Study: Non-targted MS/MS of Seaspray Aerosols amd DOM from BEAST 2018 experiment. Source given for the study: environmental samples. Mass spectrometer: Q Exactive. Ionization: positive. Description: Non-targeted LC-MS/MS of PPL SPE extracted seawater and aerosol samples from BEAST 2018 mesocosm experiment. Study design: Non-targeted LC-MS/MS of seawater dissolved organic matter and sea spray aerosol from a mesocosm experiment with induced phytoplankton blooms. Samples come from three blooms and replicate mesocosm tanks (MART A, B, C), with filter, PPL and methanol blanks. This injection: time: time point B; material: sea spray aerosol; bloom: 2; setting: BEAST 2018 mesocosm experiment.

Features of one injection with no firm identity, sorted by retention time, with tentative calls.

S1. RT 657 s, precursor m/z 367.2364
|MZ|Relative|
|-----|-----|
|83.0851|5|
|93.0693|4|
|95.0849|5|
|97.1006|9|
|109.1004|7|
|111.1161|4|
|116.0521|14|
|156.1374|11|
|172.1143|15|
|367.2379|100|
Small ions: 156.1374 C9H18NO+, 109.1004 C8H13+, 97.1006 C7H13+.

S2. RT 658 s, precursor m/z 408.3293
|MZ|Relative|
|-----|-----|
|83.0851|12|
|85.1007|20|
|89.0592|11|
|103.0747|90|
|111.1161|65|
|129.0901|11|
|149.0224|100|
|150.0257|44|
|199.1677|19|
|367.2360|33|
Small ions: 111.1161 C8H15+, 103.0747 C5H11O2+, 85.1007 C6H13+.

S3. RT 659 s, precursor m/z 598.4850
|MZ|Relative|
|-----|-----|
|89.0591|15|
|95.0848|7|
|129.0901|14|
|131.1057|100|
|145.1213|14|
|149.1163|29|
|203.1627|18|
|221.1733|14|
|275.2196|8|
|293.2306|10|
Assigned ions: 221.1733 C11H25O4+, 203.1627 C11H23O3+, 149.1163 C7H17O3+, 145.1213 C8H17O2+, 131.1057 C7H15O2+, 129.0901 C7H13O2+. Tentative composition C31H68NO9+.

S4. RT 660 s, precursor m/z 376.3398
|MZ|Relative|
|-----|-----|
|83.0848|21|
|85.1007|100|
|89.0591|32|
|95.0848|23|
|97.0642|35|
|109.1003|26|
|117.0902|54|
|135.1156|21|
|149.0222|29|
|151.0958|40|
Peaks explained: 151.0958 C6H15O4+, 117.0902 C6H13O2+, 109.1003 C8H13+, 97.0642 C6H9O+, 95.0848 C7H11+, 85.1007 C6H13+. Tentative composition C21H46NO4+.

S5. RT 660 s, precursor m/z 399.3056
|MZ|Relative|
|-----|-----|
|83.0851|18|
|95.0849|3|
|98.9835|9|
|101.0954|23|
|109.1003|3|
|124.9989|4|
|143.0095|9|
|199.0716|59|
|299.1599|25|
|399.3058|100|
Tentative composition C21H44NaO5+. Another ion of the same compound would help confirm this.

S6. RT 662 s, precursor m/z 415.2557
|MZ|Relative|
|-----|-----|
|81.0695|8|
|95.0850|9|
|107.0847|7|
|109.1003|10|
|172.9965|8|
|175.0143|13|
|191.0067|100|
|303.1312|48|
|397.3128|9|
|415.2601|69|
Small ions: 109.1003 C8H13+, 95.0850 C7H11+, 81.0695 C6H9+.

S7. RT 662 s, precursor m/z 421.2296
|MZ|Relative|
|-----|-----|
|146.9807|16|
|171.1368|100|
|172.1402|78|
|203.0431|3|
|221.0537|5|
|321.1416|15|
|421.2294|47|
Fragment formulas: 321.1416 C12H27NaO6P+, 171.1368 C10H19O2+, 146.9807 C2H5NaO4P+. C18H39NaO7P+; most likely C18H39O7P as [M+Na]+. No structure assigned. Class: Organic phosphoric acids and derivatives.
Possible structures for C18H39O7P [M+Na]+ (probability): Tri(butoxyethyl)phosphate, CCCCOCCOP(=O)(OCCOCCCC)OCCOCCCC, p=0.36 | tris(6-hydroxyhexyl) phosphate, O=P(OCCCCCCO)(OCCCCCCO)OCCCCCCO, p=0.07 | tris[2-(2-methylpropoxy)ethyl] phosphate, CC(C)COCCOP(=O)(OCCOCC(C)C)OCCOCC(C)C, p=0.05 | something else, p=0.52

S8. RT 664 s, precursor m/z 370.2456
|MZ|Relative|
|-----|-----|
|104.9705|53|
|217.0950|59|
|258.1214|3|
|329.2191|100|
Fragment formulas: 329.2191 C16H35NaO3P+, 217.0950 C8H19NaO3P+, 104.9705 H3NaO3P+. Tentative composition C18H38NNaO3P+.

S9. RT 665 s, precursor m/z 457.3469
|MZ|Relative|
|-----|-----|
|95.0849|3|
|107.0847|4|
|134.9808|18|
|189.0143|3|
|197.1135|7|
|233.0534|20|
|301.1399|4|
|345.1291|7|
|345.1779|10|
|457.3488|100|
Tentative composition C24H50NaO6+. Another ion of the same compound would help confirm this.

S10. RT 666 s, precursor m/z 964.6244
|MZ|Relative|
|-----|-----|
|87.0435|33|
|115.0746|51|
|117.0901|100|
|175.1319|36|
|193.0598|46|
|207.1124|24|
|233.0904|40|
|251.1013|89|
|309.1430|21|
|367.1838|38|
Small ions: 117.0901 C6H13O2+, 115.0746 C6H11O2+, 87.0435 C4H7O2+.

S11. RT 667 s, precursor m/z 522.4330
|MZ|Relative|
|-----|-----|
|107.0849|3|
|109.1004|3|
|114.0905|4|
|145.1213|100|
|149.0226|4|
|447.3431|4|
Tentative composition C28H60NO7+. Another ion of the same compound would help confirm this.

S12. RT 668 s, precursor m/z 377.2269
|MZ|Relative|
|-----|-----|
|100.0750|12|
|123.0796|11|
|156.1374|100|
Small ions: 156.1374 C9H18NO+, 123.0796 C8H11O+, 100.0750 C5H10NO+.

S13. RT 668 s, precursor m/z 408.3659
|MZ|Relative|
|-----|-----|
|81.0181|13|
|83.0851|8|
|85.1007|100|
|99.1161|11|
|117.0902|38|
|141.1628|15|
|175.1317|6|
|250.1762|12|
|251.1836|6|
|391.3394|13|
Mass differences fit NH3 to 391.3394. Fragment formulas: 391.3394 C22H47O5+, 141.1628 C10H21+, 117.0902 C6H13O2+, 85.1007 C6H13+. Tentative composition C22H50NO5+.
Possible structures for C22H46O5 [M+NH4]+ (probability): CCCCCCCCCCOCC(C)OCC(C)OCC(C)OCC(C)O, p=0.14 | something else, p=0.86

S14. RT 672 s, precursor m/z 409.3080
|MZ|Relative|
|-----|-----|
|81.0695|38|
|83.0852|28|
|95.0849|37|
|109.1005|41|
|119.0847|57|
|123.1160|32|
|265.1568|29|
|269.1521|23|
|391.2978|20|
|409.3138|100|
Mass differences fit H2O to 391.2978. Small ions: 119.0847 C9H11+, 109.1005 C8H13+, 81.0695 C6H9+.

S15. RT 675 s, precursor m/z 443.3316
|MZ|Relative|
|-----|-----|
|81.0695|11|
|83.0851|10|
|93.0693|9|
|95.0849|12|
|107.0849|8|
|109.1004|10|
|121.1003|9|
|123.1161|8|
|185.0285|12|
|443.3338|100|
Small ions: 109.1004 C8H13+, 95.0849 C7H11+, 81.0695 C6H9+.

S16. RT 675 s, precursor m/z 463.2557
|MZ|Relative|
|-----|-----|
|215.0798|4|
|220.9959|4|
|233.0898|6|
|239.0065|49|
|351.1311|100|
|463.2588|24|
Ranked ion formulas (unconfirmed): C28H35N2O4+ (88% of fragment height). The first would be C28H34N2O4 as [M+H]+. Assuming C28H35N2O4+: assigned ions: 351.1311 C20H19N2O4+, 233.0898 C12H13N2O3+.

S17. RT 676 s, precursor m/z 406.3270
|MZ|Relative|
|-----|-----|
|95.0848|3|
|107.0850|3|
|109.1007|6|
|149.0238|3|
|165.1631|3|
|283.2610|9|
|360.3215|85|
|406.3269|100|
Mass differences fit CH2O2 to 360.3215. Small ions: 109.1007 C8H13+.

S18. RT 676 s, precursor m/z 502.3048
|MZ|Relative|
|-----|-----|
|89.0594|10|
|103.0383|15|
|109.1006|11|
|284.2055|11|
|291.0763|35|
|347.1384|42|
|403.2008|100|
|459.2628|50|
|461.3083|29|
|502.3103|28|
Ranked ion formulas (unconfirmed): C29H45NO4P+ (86% of fragment height). The first would be C29H44NO4P as [M+H]+. Assuming C29H45NO4P+: assigned ions: 459.2628 C27H40O4P+, 403.2008 C23H32O4P+, 347.1384 C19H24O4P+, 291.0763 C15H16O4P+.

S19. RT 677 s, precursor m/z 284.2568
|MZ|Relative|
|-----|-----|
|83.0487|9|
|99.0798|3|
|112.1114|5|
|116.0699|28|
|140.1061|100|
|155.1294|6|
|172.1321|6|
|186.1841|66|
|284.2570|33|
Assigned ions: 186.1841 C11H24NO+, 172.1321 C9H18NO2+, 140.1061 C8H14NO+, 116.0699 C5H10NO2+, 112.1114 C7H14N+, 83.0487 C5H7O+. C17H34NO2+; most likely C17H33NO2 as [M+H]+. No structure assigned.
Possible structures for C17H33NO2 [M+H]+ (probability): 2,2,6,6-tetramethyl-1-octoxypiperidin-4-one, CCCCCCCCON1C(C)(C)CC(=O)CC1(C)C, p=0.45 | 2,2,6,6-tetramethyl-1-octan-2-yloxypiperidin-4-one, CCCCCCC(C)ON1C(C)(C)CC(=O)CC1(C)C, p=0.03 | something else, p=0.52

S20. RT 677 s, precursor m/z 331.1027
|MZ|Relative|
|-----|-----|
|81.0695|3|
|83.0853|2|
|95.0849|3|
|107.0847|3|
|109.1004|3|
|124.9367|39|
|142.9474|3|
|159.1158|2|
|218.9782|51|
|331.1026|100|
Small ions: 109.1004 C8H13+, 107.0847 C8H11+, 95.0849 C7H11+.

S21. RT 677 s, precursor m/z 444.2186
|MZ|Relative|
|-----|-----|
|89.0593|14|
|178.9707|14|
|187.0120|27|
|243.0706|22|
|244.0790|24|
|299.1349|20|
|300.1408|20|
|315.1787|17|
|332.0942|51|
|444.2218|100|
Small ions: 89.0593 C4H9O2+.

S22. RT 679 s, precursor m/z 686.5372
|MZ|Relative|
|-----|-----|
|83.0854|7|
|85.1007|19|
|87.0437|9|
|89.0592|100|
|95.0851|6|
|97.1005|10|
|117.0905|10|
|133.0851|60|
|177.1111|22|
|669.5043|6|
Assigned ions: 177.1111 C8H17O4+, 133.0851 C6H13O3+, 89.0592 C4H9O2+, 85.1007 C6H13+. [M+NH4]+ of C35H72O11; a weak lead is CCCCCCCCCCCCCCCOCCOCCOCCOCCOCCOCCOCCOCCOCCOCCO or something close to it.
Possible structures for C35H72O11 [M+NH4]+ (probability): CCCCCCCCCCCCCCCOCCOCCOCCOCCOCCOCCOCCOCCOCCOCCO, p=0.62 | something else, p=0.38

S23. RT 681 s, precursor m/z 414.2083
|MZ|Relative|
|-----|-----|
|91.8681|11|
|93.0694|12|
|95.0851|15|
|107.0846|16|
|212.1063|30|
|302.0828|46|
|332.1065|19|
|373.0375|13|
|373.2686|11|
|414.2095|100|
Small ions: 107.0846 C8H11+, 95.0851 C7H11+, 93.0694 C7H9+.

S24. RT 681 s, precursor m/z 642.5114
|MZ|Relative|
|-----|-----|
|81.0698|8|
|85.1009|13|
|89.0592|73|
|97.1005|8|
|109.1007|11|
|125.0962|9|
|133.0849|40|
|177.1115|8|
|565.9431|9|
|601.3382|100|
C33H72NO10+; most likely C33H68O10 as [M+NH4]+. No structure assigned. Class: Organooxygen compounds. This scan alone may not settle the call.
Possible structures for C33H68O10 [M+NH4]+ (probability): CCCCCCCCCCCCCCCOCCOCCOCCOCCOCCOCCOCCOCCOCCO, p=0.46 | something else, p=0.54

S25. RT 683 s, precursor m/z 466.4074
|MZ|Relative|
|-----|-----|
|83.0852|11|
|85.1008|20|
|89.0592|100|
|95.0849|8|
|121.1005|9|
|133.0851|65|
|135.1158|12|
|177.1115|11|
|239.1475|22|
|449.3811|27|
Mass differences fit NH3 to 449.3811. Fragment formulas: 449.3811 C25H53O6+, 239.1475 C10H23O6+, 135.1158 C10H15+, 121.1005 C9H13+, 85.1008 C6H13+, 83.0852 C6H11+. [M+NH4]+ of C25H52O6; a weak lead is CCCCCCCCCCCCCCCOCCOCCOCCOCCOCCO or something close to it. Class: Organooxygen compounds.
Possible structures for C25H52O6 [M+NH4]+ (probability): CCCCCCCCCCCCCCCOCCOCCOCCOCCOCCO, p=0.51 | something else, p=0.49

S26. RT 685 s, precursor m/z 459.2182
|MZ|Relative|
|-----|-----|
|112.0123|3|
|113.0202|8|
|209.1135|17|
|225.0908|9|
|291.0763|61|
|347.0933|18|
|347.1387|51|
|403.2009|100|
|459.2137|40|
Fragment formulas: 347.0933 C13H24NaO5S2+, 225.0908 C10H18NaO2S+, 209.1135 C10H18NaO3+. Tentative composition C21H40NaO5S2+.

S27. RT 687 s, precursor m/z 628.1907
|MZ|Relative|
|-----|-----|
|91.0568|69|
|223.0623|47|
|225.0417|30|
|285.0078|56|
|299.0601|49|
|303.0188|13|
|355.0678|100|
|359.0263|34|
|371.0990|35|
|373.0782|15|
Likely siloxane background ion.

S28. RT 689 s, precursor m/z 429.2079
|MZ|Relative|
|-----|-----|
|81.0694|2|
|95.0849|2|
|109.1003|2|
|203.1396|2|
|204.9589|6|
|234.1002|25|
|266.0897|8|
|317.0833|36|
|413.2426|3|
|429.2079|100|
C20H38NaO4S2+; most likely C20H38O4S2 as [M+Na]+. No structure assigned. Another ion of the same compound would help confirm this.

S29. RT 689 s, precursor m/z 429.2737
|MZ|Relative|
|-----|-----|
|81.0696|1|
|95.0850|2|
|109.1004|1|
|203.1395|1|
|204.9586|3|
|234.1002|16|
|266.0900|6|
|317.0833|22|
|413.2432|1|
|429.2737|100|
Small ions: 109.1004 C8H13+, 95.0850 C7H11+, 81.0696 C6H9+.

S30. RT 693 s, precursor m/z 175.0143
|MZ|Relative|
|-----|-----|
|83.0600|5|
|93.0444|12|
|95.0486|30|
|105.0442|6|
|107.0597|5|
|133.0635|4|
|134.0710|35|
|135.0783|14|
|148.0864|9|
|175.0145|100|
Mass differences fit HPO3 to 95.0486. Tentative composition C6H8O4P+.

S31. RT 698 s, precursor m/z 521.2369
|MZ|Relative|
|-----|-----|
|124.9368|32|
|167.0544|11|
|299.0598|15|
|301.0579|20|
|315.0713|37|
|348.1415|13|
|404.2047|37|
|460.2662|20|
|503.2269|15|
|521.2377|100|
Mass differences fit H2O to 503.2269.

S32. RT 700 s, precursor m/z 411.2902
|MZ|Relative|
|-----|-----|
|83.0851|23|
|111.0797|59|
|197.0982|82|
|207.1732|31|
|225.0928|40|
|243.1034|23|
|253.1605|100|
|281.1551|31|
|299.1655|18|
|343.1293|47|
Small ions: 111.0797 C7H11O+, 83.0851 C6H11+. Ranked ion formulas (unconfirmed): C24H43O3S+ (90% of fragment height).

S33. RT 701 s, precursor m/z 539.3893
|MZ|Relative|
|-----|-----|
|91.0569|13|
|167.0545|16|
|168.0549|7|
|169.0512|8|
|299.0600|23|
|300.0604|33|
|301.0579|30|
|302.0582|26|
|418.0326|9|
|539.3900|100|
No confident match or formula.

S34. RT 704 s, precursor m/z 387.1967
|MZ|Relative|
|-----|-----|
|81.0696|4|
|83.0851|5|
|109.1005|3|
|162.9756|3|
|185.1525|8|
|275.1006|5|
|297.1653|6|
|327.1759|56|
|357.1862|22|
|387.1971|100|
Mass differences fit CH2O to 357.1862, C2H4O2 to 327.1759. Main product ions: 357.1862 C16H30NaO7+, 327.1759 C15H28NaO6+. Tentative composition C17H32NaO8+.
